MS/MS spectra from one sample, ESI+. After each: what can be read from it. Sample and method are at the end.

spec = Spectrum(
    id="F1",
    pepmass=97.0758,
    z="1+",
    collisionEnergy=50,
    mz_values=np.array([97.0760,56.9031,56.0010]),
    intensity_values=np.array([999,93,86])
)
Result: Ion formula C5H9N2+; adduct and structure open. This scan alone may not settle the call. It comes off at 3.8 min.

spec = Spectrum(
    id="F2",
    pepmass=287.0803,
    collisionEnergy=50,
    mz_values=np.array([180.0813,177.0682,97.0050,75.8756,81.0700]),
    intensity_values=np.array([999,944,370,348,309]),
    annotation=["","C7H14O3P+","CH6O3P+","","C6H9+"]
)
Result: C9H21O6P2+; most likely C9H20O6P2 as [M+H]+. No structure assigned. It comes off at 3.8 min.
Ranked candidates for C9H20O6P2 [M+H]+: 0.40 CCC1(COP(C)(=O)OC)COP(C)(=O)OC1; 0.60 not listed

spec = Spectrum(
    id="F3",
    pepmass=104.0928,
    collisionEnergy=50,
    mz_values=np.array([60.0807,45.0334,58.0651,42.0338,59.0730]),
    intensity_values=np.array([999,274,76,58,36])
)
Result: Low-mass fragments fit 60.0807 C3H10N+, 58.0651 C3H8N+, 45.0334 C2H5O+. The spectrum may be mixed. It comes off at 3.8 min.

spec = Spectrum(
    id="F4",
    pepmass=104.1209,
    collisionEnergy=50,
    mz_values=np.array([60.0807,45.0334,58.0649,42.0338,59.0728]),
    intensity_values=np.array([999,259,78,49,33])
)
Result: No annotation. The spectrum may be mixed. It comes off at 3.8 min.

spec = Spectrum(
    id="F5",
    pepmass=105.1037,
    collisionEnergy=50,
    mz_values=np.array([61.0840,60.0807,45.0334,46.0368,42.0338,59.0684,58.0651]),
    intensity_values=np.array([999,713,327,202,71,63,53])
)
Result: Low-mass fragments fit 60.0807 C3H10N+, 58.0651 C3H8N+, 45.0334 C2H5O+. The spectrum may be mixed. It comes off at 3.8 min.

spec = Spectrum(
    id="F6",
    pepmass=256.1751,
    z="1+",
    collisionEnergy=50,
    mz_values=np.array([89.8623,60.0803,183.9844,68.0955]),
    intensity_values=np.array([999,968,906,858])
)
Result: Best ion formula, uncertain: C10H26NO6+. This scan alone may not settle the call. It comes off at 3.8 min.

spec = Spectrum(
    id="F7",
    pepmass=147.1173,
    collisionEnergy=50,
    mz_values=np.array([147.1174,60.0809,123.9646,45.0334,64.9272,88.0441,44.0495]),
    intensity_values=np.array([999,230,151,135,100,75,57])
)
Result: Precursor loses C3H9N to 88.0441. It comes off at 3.8 min.

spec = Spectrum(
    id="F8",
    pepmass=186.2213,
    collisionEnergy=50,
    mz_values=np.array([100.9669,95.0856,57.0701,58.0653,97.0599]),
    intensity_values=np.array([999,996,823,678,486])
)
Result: Ion formula C12H28N+; adduct and structure open. The spectrum may be mixed. It comes off at 3.8 min.

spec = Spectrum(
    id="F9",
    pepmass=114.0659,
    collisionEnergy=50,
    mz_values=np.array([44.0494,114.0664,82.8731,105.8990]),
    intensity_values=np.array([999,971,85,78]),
    annotation=["C2H6N+ (C2H2N2O lost)","precursor","",""]
)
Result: C4H8N3O+; most likely C4H7N3O as [M+H]+. No structure assigned. It comes off at 3.8 min.
Ranked candidates for C4H7N3O [M+H]+: 0.37 Creatinine, CN1CC(=O)NC1=N; 0.63 not listed

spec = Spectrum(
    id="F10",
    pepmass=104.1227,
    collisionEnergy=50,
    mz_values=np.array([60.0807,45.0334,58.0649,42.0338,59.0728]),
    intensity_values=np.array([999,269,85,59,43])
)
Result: No annotation. The spectrum may be mixed. It comes off at 3.8 min.

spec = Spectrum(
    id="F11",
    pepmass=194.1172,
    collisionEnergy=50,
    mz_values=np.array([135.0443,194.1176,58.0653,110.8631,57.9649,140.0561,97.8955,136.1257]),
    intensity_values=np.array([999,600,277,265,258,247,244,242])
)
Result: Precursor loses C3H9N to 135.0443. Low-mass fragments fit 58.0653 C3H8N+. It comes off at 3.8 min.

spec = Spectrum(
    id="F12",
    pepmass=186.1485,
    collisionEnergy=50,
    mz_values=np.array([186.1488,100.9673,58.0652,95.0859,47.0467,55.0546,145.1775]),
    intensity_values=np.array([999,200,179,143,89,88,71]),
    annotation=["precursor","","C3H8N+","C7H11+ (C3H9NO2 lost)","","C4H7+",""]
)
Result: C10H20NO2+; most likely C10H19NO2 as [M+H]+. No structure assigned. It comes off at 3.8 min.

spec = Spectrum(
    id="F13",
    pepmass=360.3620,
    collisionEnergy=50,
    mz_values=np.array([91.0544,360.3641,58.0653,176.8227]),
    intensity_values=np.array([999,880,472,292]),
    annotation=["C7H7+","precursor","C3H8N+",""]
)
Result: Likely Cetalkonium, CCCCCCCCCCCCCCCC[N+](C)(C)Cc1ccccc1 or a close isomer (C25H46N, [M]+). Likely class: Benzene and substituted derivatives. It comes off at 3.8 min.
Ranked candidates for C25H46N [M]+: 0.76 Cetalkonium, CCCCCCCCCCCCCCCC[N+](C)(C)Cc1ccccc1; 0.03 benzyl-(2-ethyltetradecyl)-dimethylazanium, CCCCCCCCCCCCC(CC)C[N+](C)(C)Cc1ccccc1; 0.03 benzyl-dimethyl-(2-methylpentadecyl)azanium, CCCCCCCCCCCCCC(C)C[N+](C)(C)Cc1ccccc1; 0.18 not listed

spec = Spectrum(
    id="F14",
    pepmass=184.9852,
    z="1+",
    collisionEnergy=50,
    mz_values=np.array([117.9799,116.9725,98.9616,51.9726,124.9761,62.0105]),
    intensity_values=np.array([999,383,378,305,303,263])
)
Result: Reads as inorganic or metal-containing ion. It comes off at 3.8 min.

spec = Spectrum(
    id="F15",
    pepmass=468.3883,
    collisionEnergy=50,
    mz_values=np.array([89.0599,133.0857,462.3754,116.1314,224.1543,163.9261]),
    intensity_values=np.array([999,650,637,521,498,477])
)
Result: Ion formula C24H54NO7+; adduct and structure open. This scan alone may not settle the call. It comes off at 3.8 min.

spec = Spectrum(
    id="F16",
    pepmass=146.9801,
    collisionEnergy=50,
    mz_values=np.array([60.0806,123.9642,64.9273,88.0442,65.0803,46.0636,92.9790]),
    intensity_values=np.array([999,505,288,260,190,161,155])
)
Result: Reads as inorganic or metal-containing ion. This scan alone may not settle the call. The spectrum may be mixed. It comes off at 3.8 min.

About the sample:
Source: Homo sapiens (uninfected)
Instrument: Thermo Orbitrap Exploris 240
Run details: time: 8 h; dose: 41 µM; health: uninfected; material: red blood cells; chromatography: HILIC; Atlantis Premier BEH Z-HILIC (100 x 2.1mm, 1.7um)
Data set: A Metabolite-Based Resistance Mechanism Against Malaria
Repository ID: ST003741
